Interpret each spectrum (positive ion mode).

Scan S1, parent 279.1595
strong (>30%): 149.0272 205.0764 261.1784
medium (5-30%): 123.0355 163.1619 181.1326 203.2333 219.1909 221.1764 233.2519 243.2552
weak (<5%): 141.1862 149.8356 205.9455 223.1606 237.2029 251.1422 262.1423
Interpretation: Composition C16H23O4+; not identified further. This scan alone may not settle the call. Much of the strong signal is not assigned to this ion. RT = 5.8 min

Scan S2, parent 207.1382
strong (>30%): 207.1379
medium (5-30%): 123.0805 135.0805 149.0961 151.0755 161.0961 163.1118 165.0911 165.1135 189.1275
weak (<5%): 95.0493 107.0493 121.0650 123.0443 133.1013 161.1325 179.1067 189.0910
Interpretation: Likely formula C13H18O2 ([M+H]+, ion C13H19O2+). RT = 5.8 min.
Assigned peaks: m/z 95.0493 C6H7O+ (loss of C7H12O) | m/z 107.0493 C7H7O+ (loss of C6H12O) | m/z 121.0650 C8H9O+ (loss of C5H10O) | m/z 123.0443 C7H7O2+ (loss of C6H12) | m/z 123.0805 C8H11O+ (loss of C5H8O) | m/z 133.1013 C10H13+ (loss of C3H6O2) | m/z 135.0805 C9H11O+ (loss of C4H8O) | m/z 149.0961 C10H13O+ (loss of C3H6O) | m/z 151.0755 C9H11O2+ (loss of C4H8) | m/z 161.0961 C11H13O+ (loss of C2H6O) | m/z 161.1325 C12H17+ (loss of CH2O2) | m/z 163.1118 C11H15O+ (loss of C2H4O) | m/z 165.0911 C10H13O2+ (loss of C3H6) | m/z 179.1067 C11H15O2+ (loss of C2H4) | m/z 189.1275 C13H17O+ (loss of H2O) | m/z 207.1379 C13H19O2+ (precursor)

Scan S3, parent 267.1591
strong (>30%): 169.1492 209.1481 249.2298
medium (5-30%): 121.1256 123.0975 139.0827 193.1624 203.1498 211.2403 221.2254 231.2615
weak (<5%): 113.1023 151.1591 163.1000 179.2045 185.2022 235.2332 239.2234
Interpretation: Composition C15H23O4+; not identified further. This scan alone may not settle the call. Much of the strong signal is not assigned to this ion. RT = 5.1 min

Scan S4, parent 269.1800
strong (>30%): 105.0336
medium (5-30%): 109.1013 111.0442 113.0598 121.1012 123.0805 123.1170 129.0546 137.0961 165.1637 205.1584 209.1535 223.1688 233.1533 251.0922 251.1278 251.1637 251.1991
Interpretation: Fragments with one fitting formula: 123.1170 C9H15+, 121.1012 C9H13+, 109.1013 C8H13+. RT = 5.6 min

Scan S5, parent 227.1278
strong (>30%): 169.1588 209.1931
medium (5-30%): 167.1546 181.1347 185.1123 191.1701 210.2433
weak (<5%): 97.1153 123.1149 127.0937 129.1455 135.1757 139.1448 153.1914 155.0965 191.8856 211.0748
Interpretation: Composition C12H19O4+; not identified further. This scan alone may not settle the call. Much of the strong signal is not assigned to this ion. RT = 4.8 min

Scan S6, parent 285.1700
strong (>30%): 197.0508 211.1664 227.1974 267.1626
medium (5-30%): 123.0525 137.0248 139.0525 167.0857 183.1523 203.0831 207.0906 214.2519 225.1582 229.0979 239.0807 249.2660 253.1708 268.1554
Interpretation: Best ion formula, uncertain: C15H25O5+. This scan alone may not settle the call. Much of the strong signal is not assigned to this ion. RT = 4.4 min

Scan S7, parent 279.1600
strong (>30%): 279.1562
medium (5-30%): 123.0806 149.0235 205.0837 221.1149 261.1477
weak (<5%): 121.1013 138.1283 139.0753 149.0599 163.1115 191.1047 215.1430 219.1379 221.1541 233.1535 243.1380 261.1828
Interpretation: Likely formula C16H22O4 ([M+H]+, ion C16H23O4+). RT = 4.8 min.
Ranked candidates for C16H22O4 [M+H]+: Dibutyl phthalate, CCCCOC(=O)c1ccccc1C(=O)OCCCC (0.20) | Diisobutyl phthalate, CC(C)COC(=O)c1ccccc1C(=O)OCC(C)C (0.06) | Dibutyl terephthalate, CCCCOC(=O)c1ccc(C(=O)OCCCC)cc1 (0.05) | Octyl hydrogen phthalate, CCCCCCCCOC(=O)c1ccccc1C(=O)O (0.03) | not listed (0.66)
Assigned peaks: m/z 121.1013 C9H13+ (loss of C7H10O4) | m/z 123.0806 C8H11O+ (loss of C8H12O3) | m/z 139.0753 C8H11O2+ (loss of C8H12O2) | m/z 149.0235 C8H5O3+ (loss of C8H18O) | m/z 149.0599 C9H9O2+ (loss of C7H14O2) | m/z 163.1115 C11H15O+ (loss of C5H8O3) | m/z 215.1430 C15H19O+ (loss of CH2O2 + H2O) | m/z 219.1379 C14H19O2+ (loss of C2H4O2) | m/z 221.1541 C14H21O2+ (loss of C2H2O2) | m/z 233.1535 C15H21O2+ (loss of CH2O2) | m/z 243.1380 C16H19O2+ (loss of 2 H2O) | m/z 261.1477 C16H21O3+ (loss of H2O) | m/z 279.1562 C16H23O4+ (precursor)

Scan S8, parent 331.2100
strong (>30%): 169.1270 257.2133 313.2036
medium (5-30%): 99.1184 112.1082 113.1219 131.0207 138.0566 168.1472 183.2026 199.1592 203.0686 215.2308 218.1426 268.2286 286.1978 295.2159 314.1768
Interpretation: Best ion formula, uncertain: C15H32NaO6+. This ion alone may not settle the call. RT = 4.7 min

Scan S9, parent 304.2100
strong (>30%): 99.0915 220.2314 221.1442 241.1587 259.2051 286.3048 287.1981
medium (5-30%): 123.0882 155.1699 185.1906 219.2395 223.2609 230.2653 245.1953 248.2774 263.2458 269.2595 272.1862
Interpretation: Fragments with one fitting formula: 99.0915 C5H11N2+. RT = 4.8 min

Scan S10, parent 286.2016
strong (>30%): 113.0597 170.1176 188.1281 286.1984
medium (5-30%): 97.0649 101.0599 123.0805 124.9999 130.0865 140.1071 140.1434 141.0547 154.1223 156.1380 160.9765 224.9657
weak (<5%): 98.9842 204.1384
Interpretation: Best ion formula, uncertain: C15H28NO4+. RT = 5.4 min.
Assigned peaks: m/z 97.0649 C6H9O+ (loss of C9H19NO3) | m/z 101.0599 C5H9O2+ (loss of C10H19NO2) | m/z 113.0597 C6H9O2+ (loss of C9H19NO2) | m/z 123.0805 C8H11O+ (loss of C7H17NO3) | m/z 130.0865 C6H12NO2+ (loss of C9H16O2) | m/z 140.1071 C8H14NO+ (loss of C7H14O3) | m/z 140.1434 C9H18N+ (loss of C6H10O4) | m/z 141.0547 C7H9O3+ (loss of C8H19NO) | m/z 154.1223 C9H16NO+ (loss of C6H12O3) | m/z 156.1380 C9H18NO+ (loss of C6H10O3) | m/z 170.1176 C9H16NO2+ (loss of C6H12O2) | m/z 188.1281 C9H18NO3+ (loss of C6H10O) | m/z 204.1384 C13H18NO+ (loss of C2H10O3) | m/z 286.1984 C15H28NO4+ (precursor)

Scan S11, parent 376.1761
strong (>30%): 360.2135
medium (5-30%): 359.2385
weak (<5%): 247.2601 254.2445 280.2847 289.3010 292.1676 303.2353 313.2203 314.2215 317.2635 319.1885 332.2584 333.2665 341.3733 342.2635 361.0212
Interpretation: Best ion formula, uncertain: C20H26NO6+. This scan alone may not settle the call. Much of the strong signal is not assigned to this ion. RT = 5.7 min

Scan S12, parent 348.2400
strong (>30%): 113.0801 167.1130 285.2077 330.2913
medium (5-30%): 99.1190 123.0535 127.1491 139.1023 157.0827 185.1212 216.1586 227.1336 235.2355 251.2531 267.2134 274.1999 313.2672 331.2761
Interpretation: Best ion formula, uncertain: C17H34NO6+. This scan alone may not settle the call. RT = 4.3 min

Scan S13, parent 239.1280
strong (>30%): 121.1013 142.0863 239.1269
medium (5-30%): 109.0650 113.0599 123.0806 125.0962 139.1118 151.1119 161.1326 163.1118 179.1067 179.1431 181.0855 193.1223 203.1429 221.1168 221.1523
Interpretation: Composition C13H19O4+; not identified further. RT = 4.7 min.
Assigned peaks: m/z 109.0650 C7H9O+ (loss of C6H10O3) | m/z 113.0599 C6H9O2+ (loss of C7H10O2) | m/z 121.1013 C9H13+ (loss of C4H6O4) | m/z 123.0806 C8H11O+ (loss of C5H8O3) | m/z 125.0962 C8H13O+ (loss of C5H6O3) | m/z 139.1118 C9H15O+ (loss of C4H4O3) | m/z 151.1119 C10H15O+ (loss of C3H4O3) | m/z 161.1326 C12H17+ (loss of CH2O4) | m/z 163.1118 C11H15O+ (loss of C2H4O3) | m/z 179.1067 C11H15O2+ (loss of C2H4O2) | m/z 181.0855 C10H13O3+ (loss of C3H6O) | m/z 193.1223 C12H17O2+ (loss of CH2O2) | m/z 221.1168 C13H17O3+ (loss of H2O) | m/z 239.1269 C13H19O4+ (precursor)

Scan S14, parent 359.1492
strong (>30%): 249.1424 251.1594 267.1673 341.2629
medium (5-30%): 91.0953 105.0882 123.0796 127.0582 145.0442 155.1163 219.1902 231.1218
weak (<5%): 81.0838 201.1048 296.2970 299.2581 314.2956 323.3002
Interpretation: Composition C20H23O6+; not identified further. This scan alone may not settle the call. Much of the strong signal is not assigned to this ion. RT = 5.4 min

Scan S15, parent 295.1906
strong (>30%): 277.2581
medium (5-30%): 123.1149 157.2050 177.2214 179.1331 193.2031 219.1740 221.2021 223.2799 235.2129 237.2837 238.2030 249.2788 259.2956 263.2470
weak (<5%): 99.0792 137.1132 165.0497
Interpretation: Composition C17H27O4+; not identified further. This scan alone may not settle the call. Much of the strong signal is not assigned to this ion. RT = 5.7 min

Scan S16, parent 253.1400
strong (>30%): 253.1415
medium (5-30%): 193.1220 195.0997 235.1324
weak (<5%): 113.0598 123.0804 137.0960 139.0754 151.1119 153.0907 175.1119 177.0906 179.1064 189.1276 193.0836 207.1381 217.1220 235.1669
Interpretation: Best ion formula, uncertain: C12H22NaO4+. The call may need more than this one scan. RT = 4.7 min.
Assigned peaks: m/z 113.0598 C6H9O2+ (loss of C6H13NaO2) | m/z 123.0804 C8H11O+ (loss of C4H11NaO3) | m/z 137.0960 C9H13O+ (loss of C3H9NaO3) | m/z 139.0754 C8H11O2+ (loss of C4H11NaO2) | m/z 151.1119 C10H15O+ (loss of C2H7NaO3) | m/z 153.0907 C9H13O2+ (loss of C3H9NaO2) | m/z 175.1119 C12H15O+ (loss of H7NaO3) | m/z 179.1064 C11H15O2+ (loss of CH7NaO2) | m/z 193.0836 C9H14NaO3+ (loss of C3H8O) | m/z 193.1220 C12H17O2+ (loss of H5NaO2) | m/z 195.0997 C9H16NaO3+ (loss of C3H6O) | m/z 235.1324 C12H20NaO3+ (loss of H2O) | m/z 253.1415 C12H22NaO4+ (precursor)

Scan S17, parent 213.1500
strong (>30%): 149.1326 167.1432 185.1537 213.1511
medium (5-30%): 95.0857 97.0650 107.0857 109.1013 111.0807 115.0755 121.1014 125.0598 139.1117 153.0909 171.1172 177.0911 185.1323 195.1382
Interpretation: Fragments with one fitting formula: 171.1172 C13H15+, 149.1326 C11H17+, 121.1014 C9H13+, 109.1013 C8H13+, 107.0857 C8H11+, 95.0857 C7H11+. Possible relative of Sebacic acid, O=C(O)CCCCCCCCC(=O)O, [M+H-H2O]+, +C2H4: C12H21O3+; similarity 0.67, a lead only. RT = 5.0 min

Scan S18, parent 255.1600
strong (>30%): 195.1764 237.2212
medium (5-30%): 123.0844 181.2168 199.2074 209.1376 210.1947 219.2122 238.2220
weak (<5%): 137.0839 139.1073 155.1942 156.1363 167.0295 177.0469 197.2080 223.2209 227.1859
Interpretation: Best ion formula, uncertain: C14H23O4+. This scan alone may not settle the call. Much of the strong signal is not assigned to this ion. RT = 5.0 min

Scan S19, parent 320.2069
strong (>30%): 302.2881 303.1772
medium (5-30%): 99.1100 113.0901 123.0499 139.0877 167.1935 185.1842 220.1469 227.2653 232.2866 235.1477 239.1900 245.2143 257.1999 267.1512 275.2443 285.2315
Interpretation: Best ion formula, uncertain: C15H30NO6+. This scan alone may not settle the call. Much of the strong signal is not assigned to this ion. RT = 4.3 min

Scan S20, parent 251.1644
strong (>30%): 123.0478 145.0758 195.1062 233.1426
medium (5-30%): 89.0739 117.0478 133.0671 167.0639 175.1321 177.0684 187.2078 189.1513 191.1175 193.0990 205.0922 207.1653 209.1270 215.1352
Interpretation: Composition C15H23O3+; not identified further. This scan alone may not settle the call. Much of the strong signal is not assigned to this ion. RT = 5.2 min

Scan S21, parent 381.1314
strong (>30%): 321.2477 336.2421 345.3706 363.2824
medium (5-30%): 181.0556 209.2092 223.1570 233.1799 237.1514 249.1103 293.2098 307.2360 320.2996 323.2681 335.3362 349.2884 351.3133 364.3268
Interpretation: Best ion formula, uncertain: C20H22NaO6+. This ion alone may not settle the call. Much of the strong signal is not assigned to this ion. RT = 5.5 min

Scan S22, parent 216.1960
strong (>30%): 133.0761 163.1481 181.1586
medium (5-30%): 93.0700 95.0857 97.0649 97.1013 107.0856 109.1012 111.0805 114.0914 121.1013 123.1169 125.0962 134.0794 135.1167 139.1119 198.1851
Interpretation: Likely formula C12H25NO2 ([M+H]+, ion C12H26NO2+). RT = 5.2 min.
Ranked candidates for C12H25NO2 [M+H]+: 12-hydroxydodecanamide, NC(=O)CCCCCCCCCCCO (0.16) | 12-Aminododecanoic acid, NCCCCCCCCCCCC(=O)O (0.04) | not listed (0.80)
Assigned peaks: m/z 93.0700 C7H9+ (loss of C5H17NO2) | m/z 95.0857 C7H11+ (loss of C5H15NO2) | m/z 97.0649 C6H9O+ (loss of C6H17NO) | m/z 97.1013 C7H13+ (loss of C5H13NO2) | m/z 107.0856 C8H11+ (loss of C4H15NO2) | m/z 109.1012 C8H13+ (loss of C4H13NO2) | m/z 111.0805 C7H11O+ (loss of C5H15NO) | m/z 114.0914 C6H12NO+ (loss of C6H14O) | m/z 121.1013 C9H13+ (loss of C3H13NO2) | m/z 123.1169 C9H15+ (loss of C3H11NO2) | m/z 135.1167 C10H15+ (loss of C2H11NO2) | m/z 139.1119 C9H15O+ (loss of C3H11NO) | m/z 163.1481 C12H19+ (loss of 2 H2O + NH3) | m/z 181.1586 C12H21O+ (loss of H2O + NH3) | m/z 198.1851 C12H24NO+ (loss of H2O)

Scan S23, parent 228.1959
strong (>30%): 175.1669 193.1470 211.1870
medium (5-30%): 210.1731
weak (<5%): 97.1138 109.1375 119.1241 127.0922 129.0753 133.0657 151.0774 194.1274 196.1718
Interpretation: Composition C13H26NO2+; not identified further. This scan alone may not settle the call. Much of the strong signal is not assigned to this ion. RT = 5.9 min

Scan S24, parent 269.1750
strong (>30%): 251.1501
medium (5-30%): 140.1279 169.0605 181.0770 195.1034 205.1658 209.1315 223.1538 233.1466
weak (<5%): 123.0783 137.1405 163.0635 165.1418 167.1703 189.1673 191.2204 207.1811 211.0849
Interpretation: Composition C15H25O4+; not identified further. This scan alone may not settle the call. Much of the strong signal is not assigned to this ion. RT = 4.6 min

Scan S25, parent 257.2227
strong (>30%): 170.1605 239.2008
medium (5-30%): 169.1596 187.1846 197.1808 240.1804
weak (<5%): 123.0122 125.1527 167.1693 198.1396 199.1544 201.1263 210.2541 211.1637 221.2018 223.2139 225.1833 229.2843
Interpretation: Composition C14H29N2O2+; not identified further. This scan alone may not settle the call. Much of the strong signal is not assigned to this ion. RT = 4.5 min

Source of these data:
Sample origin: Mus musculus; MERS coronavirus
Acquired on: LTQ Orbitrap Velos
Sample: material: lung; treatment: icMERS-CoV MA1 infection, 5x10^6 pfu; method: lipidomics LC-MS/MS positive mode, LTQ Orbitrap Velos, HSS T3; dose: 5x10^6 pfu; time: day 7; strain: C57BL/6J-hDPP4
Study: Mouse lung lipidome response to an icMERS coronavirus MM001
